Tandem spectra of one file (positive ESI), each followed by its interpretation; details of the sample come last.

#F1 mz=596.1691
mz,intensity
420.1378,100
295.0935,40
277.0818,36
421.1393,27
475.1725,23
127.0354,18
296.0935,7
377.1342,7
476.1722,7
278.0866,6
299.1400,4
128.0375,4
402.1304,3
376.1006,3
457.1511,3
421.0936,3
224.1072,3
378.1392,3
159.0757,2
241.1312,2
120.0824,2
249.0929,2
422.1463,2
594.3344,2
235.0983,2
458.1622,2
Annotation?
C26H28F2N3O11+; most likely C26H27F2N3O11 as [M+H]+. No structure assigned. (p = 0.79). Retention 3.7 min.
Annotated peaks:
- 296.0935 C11H16F2NO6+
Structure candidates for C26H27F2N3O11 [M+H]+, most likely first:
- 0.44 CC1CCOC2Cn3cc(C(=O)NCc4ccc(F)cc4F)c(=O)c(OC4OC(C(=O)O)C(O)C(O)C4O)c3C(=O)N12
- 0.56 other

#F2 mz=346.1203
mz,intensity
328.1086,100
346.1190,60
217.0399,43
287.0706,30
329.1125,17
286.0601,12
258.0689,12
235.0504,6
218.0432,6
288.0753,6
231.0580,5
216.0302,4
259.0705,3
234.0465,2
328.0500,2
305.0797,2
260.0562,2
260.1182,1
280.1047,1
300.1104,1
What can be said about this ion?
[M+H]+ of C17H16FN3O4, probably 3-oxociprofloxacin, O=C1CN(c2cc3c(cc2F)c(=O)c(C(=O)O)cn3C2CC2)CCN1. (p = 0.72). Retention 3.7 min.
Annotated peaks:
- 258.0689 C15H11FO3+•
- 286.0601 C14H9FN3O3+ (loss of C3H8O)
- 287.0706 C16H12FO4+ (loss of CH5N3)
- 328.1086 C17H15FN3O3+ (loss of H2O)
- 346.1190 C17H17FN3O4+ (precursor)
Structure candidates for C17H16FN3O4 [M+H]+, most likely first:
- 0.72 3-oxociprofloxacin, O=C1CN(c2cc3c(cc2F)c(=O)c(C(=O)O)cn3C2CC2)CCN1
- 0.28 other

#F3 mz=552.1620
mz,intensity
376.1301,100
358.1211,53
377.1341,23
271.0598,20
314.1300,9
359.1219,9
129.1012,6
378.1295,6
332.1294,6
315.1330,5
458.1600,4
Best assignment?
Ion formula probably C24H27FN3O11+. (p = 0.53). Retention 3.7 min.
Annotated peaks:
- 129.1012 C6H13N2O+
- 358.1211 C23H17FNO2+

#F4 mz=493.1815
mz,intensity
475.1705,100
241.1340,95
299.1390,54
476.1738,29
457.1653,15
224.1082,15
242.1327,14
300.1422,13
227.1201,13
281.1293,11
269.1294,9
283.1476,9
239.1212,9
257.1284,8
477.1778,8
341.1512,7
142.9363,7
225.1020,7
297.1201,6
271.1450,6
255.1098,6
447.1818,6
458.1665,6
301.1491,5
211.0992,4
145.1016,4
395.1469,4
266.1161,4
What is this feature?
Neutral losses: H2O to 475.1705. Ranked ion formulas (unconfirmed): C23H28F2N4O4P+ (score 0.16, explains 87%). Retention 3.9 min.

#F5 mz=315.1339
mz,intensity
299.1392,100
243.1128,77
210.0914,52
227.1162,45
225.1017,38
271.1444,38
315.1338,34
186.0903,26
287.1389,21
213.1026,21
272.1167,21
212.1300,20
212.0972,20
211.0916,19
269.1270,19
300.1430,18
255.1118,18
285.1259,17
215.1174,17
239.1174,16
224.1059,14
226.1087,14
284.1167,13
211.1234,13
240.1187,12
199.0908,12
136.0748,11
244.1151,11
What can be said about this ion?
C17H19N2O4+; most likely C17H18N2O4 as [M+H]+. No structure assigned. (p = 0.81). Retention 4.3 min.
Annotated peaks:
- 136.0748 C8H10NO+
- 186.0903 C12H12NO+
- 210.0914 C14H12NO+
- 212.1300 C14H16N2+•
- 215.1174 C13H15N2O+
- 224.1059 C15H14NO+ (loss of C2H5NO3)
- 225.1017 C14H13N2O+ (loss of C3H6O3)
- 226.1087 C14H14N2O+•
- 227.1162 C14H15N2O+ (loss of C3H4O3)
- 239.1174 C15H15N2O+ (loss of C2H4O3)
- 243.1128 C14H15N2O2+ (loss of C3H4O2)
- 255.1118 C15H15N2O2+ (loss of C2H4O2)
- 269.1270 C16H17N2O2+ (loss of CH2O2)
- 271.1444 C16H19N2O2+ (loss of CO2)
- 287.1389 C16H19N2O3+ (loss of CO)
- 315.1338 C17H19N2O4+ (precursor)

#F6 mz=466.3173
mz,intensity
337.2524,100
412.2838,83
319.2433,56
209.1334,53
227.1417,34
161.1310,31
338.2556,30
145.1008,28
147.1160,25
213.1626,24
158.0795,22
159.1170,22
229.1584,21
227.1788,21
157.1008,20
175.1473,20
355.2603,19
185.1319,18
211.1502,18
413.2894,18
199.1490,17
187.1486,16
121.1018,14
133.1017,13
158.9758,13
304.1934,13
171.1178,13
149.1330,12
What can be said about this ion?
Tentatively glycocholic acid, CC(CCC(=O)NCC(=O)O)C1CCC2C3C(O)CC4CC(O)CCC4(C)C3CC(O)C12C (C26H43NO6, [M+H]+). Class: Steroids and steroid derivatives. (p = 0.53). Retention 4.4 min.
Annotated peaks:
- 145.1008 C11H13+
- 147.1160 C11H15+
- 157.1008 C12H13+
- 159.1170 C12H15+
- 161.1310 C12H17+
- 175.1473 C13H19+
- 185.1319 C14H17+
- 213.1626 C16H21+
- 227.1417 C16H19O+
- 227.1788 C17H23+
- 229.1584 C16H21O+
- 337.2524 C24H33O+
- 355.2603 C24H35O2+
- 412.2838 C26H38NO3+ (loss of 3 H2O)
Structure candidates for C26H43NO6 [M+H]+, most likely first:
- 0.53 glycocholic acid, CC(CCC(=O)NCC(=O)O)C1CCC2C3C(O)CC4CC(O)CCC4(C)C3CC(O)C12C
- 0.07 CC(CCC(=O)NCC(=O)O)C1CCC2C3(O)CCC4CC(O)CCC4(C)C3CC(O)C12C
- 0.06 glycohyocholic acid, CC(CCC(=O)NCC(=O)O)C1CCC2C3C(O)C(O)C4CC(O)CCC4(C)C3CCC12C
- 0.34 other

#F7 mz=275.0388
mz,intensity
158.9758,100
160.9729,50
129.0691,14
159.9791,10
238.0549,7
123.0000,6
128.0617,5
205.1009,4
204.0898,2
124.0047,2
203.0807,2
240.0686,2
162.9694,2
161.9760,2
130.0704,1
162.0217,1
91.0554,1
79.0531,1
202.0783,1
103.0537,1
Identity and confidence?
Ion formula probably C16H13Cl2+. (p = 0.65). Retention 4.6 min.
Annotated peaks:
- 123.0000 C7H4Cl+
- 129.0691 C10H9+
- 158.9758 C7H5Cl2+

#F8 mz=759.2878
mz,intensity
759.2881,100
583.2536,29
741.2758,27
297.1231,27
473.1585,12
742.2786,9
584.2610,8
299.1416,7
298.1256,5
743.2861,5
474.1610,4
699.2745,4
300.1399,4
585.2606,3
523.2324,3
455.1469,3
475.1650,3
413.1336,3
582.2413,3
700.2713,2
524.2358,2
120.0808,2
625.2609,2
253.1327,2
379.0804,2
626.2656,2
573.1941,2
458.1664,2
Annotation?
C39H43N4O12+; most likely C39H42N4O12 as [M+H]+. No structure assigned. Class: Tetrapyrroles and derivatives. (p = 0.77). Retention 4.7 min.
Annotated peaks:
- 120.0808 C8H10N+
- 253.1327 C16H17N2O+
- 297.1231 C17H17N2O3+
- 299.1416 C22H19O+
- 300.1399 C9H22N3O8+
- 413.1336 C21H21N2O7+
- 455.1469 C28H23O6+
- 524.2358 C28H34N3O7+
- 582.2413 C30H36N3O9+
- 583.2536 C33H35N4O6+
- 699.2745 C38H41N3O10+•
- 741.2758 C39H41N4O11+ (loss of H2O)
- 759.2881 C39H43N4O12+ (precursor)

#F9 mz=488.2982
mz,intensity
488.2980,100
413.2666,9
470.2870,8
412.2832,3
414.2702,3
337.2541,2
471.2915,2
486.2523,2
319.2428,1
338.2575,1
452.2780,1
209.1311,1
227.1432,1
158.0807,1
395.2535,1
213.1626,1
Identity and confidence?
Tentatively glycocholic acid, CC(CCC(=O)NCC(=O)O)C1CCC2C3C(O)CC4CC(O)CCC4(C)C3CC(O)C12C (C26H43NO6, [M+Na]+). (p = 0.62). Retention 4.8 min.
Annotated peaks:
- 158.0807 C7H12NO3+
- 209.1311 C16H17+
- 213.1626 C16H21+
- 227.1432 C16H19O+
- 395.2535 C24H36NaO3+ (loss of C2H7NO3)
- 412.2832 C26H38NO3+ (loss of H5NaO3)
- 470.2870 C26H41NNaO5+ (loss of H2O)
- 488.2980 C26H43NNaO6+ (precursor)
Structure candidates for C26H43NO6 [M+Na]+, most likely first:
- 0.62 glycocholic acid, CC(CCC(=O)NCC(=O)O)C1CCC2C3C(O)CC4CC(O)CCC4(C)C3CC(O)C12C
- 0.04 CC(CCC(=O)NCC(=O)O)C1CCC2C3(O)CCC4CC(O)CCC4(C)C3CC(O)C12C
- 0.34 other

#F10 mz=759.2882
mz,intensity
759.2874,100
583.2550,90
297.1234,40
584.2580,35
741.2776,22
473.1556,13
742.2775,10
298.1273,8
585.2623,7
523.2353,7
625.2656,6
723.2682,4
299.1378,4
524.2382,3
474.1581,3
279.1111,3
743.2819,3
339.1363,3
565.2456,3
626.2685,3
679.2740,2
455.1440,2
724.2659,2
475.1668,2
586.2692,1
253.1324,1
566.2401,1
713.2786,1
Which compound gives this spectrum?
C39H43N4O12+; most likely C39H42N4O12 as [M+H]+. No structure assigned. (p = 0.79). Retention 4.8 min.
Annotated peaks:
- 297.1234 C17H17N2O3+
- 299.1378 C17H19N2O3+
- 625.2656 C35H37N4O7+
- 759.2874 C39H43N4O12+ (precursor)

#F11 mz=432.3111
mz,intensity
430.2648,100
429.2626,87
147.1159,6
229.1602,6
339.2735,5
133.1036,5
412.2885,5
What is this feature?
Ion formula probably C26H42NO4+. Some main peaks are unassigned, so the spectrum may be mixed. Retention 4.8 min.

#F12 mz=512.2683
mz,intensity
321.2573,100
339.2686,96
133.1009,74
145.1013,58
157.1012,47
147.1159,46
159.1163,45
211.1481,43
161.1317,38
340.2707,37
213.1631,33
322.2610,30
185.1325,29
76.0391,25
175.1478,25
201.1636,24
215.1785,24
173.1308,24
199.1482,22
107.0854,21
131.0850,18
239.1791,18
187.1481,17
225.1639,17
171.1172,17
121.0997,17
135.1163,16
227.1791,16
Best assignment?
Ion formula probably C26H42NO7S+. (p = 0.67). Retention 4.9 min.
Annotated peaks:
- 76.0391 C2H6NO2+
- 107.0854 C8H11+
- 121.0997 C9H13+
- 131.0850 C10H11+
- 133.1009 C10H13+
- 135.1163 C10H15+
- 145.1013 C11H13+
- 147.1159 C11H15+
- 157.1012 C12H13+
- 159.1163 C12H15+
- 161.1317 C12H17+
- 175.1478 C13H19+
- 185.1325 C14H17+
- 187.1481 C14H19+
- 199.1482 C15H19+
- 201.1636 C15H21+
- 211.1481 C16H19+
- 213.1631 C16H21+
- 215.1785 C16H23+
- 225.1639 C17H21+
- 227.1791 C17H23+
- 239.1791 C18H23+
- 321.2573 C24H33+
Structure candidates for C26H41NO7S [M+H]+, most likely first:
- 0.13 CC(CCC(=O)NCC(=O)O)C1CCC2C3CC=C4CC(OS(=O)(=O)O)CCC4(C)C3CCC12C
- 0.87 other

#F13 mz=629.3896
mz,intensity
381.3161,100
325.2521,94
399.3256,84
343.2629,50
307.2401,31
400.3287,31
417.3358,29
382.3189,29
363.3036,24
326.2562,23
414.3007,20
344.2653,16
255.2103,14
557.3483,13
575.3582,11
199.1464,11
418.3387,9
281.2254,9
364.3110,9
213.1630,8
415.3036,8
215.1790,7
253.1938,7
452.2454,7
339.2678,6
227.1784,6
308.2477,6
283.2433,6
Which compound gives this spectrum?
C33H57O11+; most likely C33H56O11 as [M+H]+. No structure assigned. (p = 0.89). Retention 4.9 min.
Annotated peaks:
- 199.1464 C15H19+
- 213.1630 C16H21+
- 215.1790 C16H23+
- 227.1784 C17H23+
- 253.1938 C19H25+
- 255.2103 C19H27+
- 281.2254 C21H29+
- 307.2401 C23H31+
- 325.2521 C23H33O+
- 339.2678 C24H35O+
- 343.2629 C23H35O2+
- 399.3256 C27H43O2+
- 417.3358 C27H45O3+
- 575.3582 C33H51O8+ (loss of 3 H2O)

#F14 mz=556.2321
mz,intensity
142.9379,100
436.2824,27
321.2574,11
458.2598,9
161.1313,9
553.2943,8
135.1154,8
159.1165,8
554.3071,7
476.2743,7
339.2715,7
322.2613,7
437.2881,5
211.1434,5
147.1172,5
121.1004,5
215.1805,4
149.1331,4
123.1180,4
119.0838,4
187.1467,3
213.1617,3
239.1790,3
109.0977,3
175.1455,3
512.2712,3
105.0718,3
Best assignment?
Small ions: 161.1313 C12H17+, 159.1165 C12H15+. Retention 4.9 min.

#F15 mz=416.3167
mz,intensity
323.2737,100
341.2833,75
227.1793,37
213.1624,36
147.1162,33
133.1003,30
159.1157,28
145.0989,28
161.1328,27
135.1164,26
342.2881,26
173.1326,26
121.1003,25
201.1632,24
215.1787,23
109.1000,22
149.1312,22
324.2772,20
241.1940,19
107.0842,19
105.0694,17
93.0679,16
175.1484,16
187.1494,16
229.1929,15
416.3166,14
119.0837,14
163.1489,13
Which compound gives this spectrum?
[M+H-H2O]+ of C26H43NO4; probably Glycolithocholic acid, CC(CCC(=O)NCC(=O)O)C1CCC2C3CCC4CC(O)CCC4(C)C3CCC12C or a near isomer. Class: Steroids and steroid derivatives. (p = 0.89). Retention 5.1 min.
Annotated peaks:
- 105.0694 C8H9+
- 107.0842 C8H11+
- 109.1000 C8H13+
- 121.1003 C9H13+
- 133.1003 C10H13+
- 135.1164 C10H15+
- 147.1162 C11H15+
- 149.1312 C11H17+
- 159.1157 C12H15+
- 161.1328 C12H17+
- 173.1326 C13H17+
- 175.1484 C13H19+
- 201.1632 C15H21+
- 213.1624 C16H21+
- 215.1787 C16H23+
- 227.1793 C17H23+
- 241.1940 C18H25+
- 323.2737 C24H35+ (loss of C2H7NO3)
- 341.2833 C24H37O+ (loss of C2H5NO2)
- 416.3166 C26H42NO3+ (precursor)
Structure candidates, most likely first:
- 0.21 Glycolithocholic acid, CC(CCC(=O)NCC(=O)O)C1CCC2C3CCC4CC(O)CCC4(C)C3CCC12C as [M+H-H2O]+
- 0.03 CC(CCC(=O)NCC(=O)O)C1CCC2C3CCC4CC=CCC4(C)C3CCC12C as [M+H]+ (in silico)
- 0.76 other

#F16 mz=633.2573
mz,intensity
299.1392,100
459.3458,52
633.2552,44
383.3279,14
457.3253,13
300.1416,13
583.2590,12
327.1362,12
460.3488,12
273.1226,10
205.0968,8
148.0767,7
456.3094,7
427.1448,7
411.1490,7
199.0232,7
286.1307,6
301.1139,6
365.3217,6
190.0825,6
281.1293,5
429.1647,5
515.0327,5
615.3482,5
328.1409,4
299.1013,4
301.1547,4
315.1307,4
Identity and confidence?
Ion formula probably C33H37N4O9+. The call may need more than this one scan. (p = 0.66). Retention 5.2 min.
Annotated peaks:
- 199.0232 C8H7O6+
- 205.0968 C11H13N2O2+
- 273.1226 C15H17N2O3+
- 299.1013 C16H15N2O4+
- 299.1392 C17H19N2O3+
- 301.1139 C11H17N4O6+
- 301.1547 C17H21N2O3+
- 327.1362 C23H19O2+
- 411.1490 C17H23N4O8+
- 427.1448 C17H23N4O9+
- 429.1647 C22H25N2O7+
- 633.2552 C33H37N4O9+ (precursor)

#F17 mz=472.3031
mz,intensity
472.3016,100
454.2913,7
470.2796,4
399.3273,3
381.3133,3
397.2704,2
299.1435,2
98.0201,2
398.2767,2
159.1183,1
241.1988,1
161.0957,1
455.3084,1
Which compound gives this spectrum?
Tentatively glycodeoxycholic acid, CC(CCC(=O)NCC(=O)O)C1CCC2C3CCC4CC(O)CCC4(C)C3CC(O)C12C or a related isomer (C26H43NO5, [M+Na]+). Retention 5.3 min.

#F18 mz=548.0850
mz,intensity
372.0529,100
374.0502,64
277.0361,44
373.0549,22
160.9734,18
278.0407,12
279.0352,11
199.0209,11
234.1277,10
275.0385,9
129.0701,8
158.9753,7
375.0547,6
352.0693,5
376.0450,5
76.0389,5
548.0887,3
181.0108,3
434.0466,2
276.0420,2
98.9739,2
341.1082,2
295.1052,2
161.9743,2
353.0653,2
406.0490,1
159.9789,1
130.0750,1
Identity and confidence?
Neutral losses: C6H8O6 to 372.0529. Small ions: 129.0701 C10H9+. Retention 5.4 min.

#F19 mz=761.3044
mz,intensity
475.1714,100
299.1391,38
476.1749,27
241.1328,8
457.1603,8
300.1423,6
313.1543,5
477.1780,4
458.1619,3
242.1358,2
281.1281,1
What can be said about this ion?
Tentatively C=CC1=C(C)C(=Cc2[nH]c(Cc3[nH]c(C=C4NC(=O)C(C)=C4C=C)c(C)c3CCC(=O)O)c(CCC(=O)OC3C(O)OC(C(=O)O)C(O)C3O)c2C)NC1=O or a related isomer (C39H44N4O12, [M+H]+). (p = 0.52). Retention 5.4 min.
Annotated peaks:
- 241.1328 C15H17N2O+
- 299.1391 C17H19N2O3+
- 313.1543 C18H21N2O3+
- 457.1603 C23H25N2O8+
Structure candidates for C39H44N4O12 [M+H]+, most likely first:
- 0.22 Bilirubin glucuronide, C=CC1=C(C)C(=Cc2[nH]c(Cc3[nH]c(C=C4NC(=O)C(C)=C4C=C)c(C)c3CCC(=O)O)c(CCC(=O)OC3OC(C(=O)O)C(O)C(O)C3O)c2C)NC1=O
- 0.13 mono(glucosyluronic acid)bilirubin, C=CC1=C(C)C(=Cc2[nH]c(Cc3[nH]c(C=C4NC(=O)C(C)=C4C=C)c(C)c3CCC(=O)OC3OC(C(=O)O)C(O)C(O)C3O)c(CCC(=O)O)c2C)NC1=O
- 0.12 C=CC1=C(C)C(=Cc2[nH]c(Cc3[nH]c(C=C4NC(=O)C(C)=C4C=C)c(C)c3CCC(=O)O)c(CCC(=O)OC3C(O)OC(C(=O)O)C(O)C3O)c2C)NC1=O
- 0.04 C=CC1=C(C)C(=Cc2[nH]c(Cc3[nH]c(C=C4NC(=O)C(C)=C4C=C)c(C)c3CCC(=O)OC3C(O)C(O)OC(C(=O)O)C3O)c(CCC(=O)O)c2C)NC1=O
- 0.03 C=CC1=C(C)C(=Cc2[nH]c(Cc3[nH]c(C=C4NC(=O)C(C)=C4C=C)c(C)c3CCC(=O)O)c(CCC(=O)OC3C(O)C(O)OC(C(=O)O)C3O)c2C)NC1=O
- 0.46 other

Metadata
Organism or sample type: Homo sapiens
Mass spectrometer: maXis
Preparation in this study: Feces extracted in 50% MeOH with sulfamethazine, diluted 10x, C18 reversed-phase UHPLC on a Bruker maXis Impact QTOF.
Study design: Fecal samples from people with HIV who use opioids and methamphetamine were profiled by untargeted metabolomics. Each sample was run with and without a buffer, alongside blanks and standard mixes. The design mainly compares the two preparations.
This injection: treatment: no buffer; method: C18 RP-UHPLC, Bruker maXis Impact; material: feces; extract: 50% methanol; clinical group: HIV infection with opioid and methamphetamine addiction
Project: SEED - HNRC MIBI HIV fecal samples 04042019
